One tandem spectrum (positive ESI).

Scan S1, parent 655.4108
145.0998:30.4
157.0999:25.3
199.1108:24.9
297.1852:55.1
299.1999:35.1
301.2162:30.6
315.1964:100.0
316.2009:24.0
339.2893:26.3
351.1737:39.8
Unassigned. Retention time: 372 s.

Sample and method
Instrument: maXis
Method: LC-MS/MS, maXis Q-ToF, positive mode
Material: synthetic acyl ester mixture with fatty acid C20:4
Run type: standard
Data set: Synthetic mixtures of acyl esters
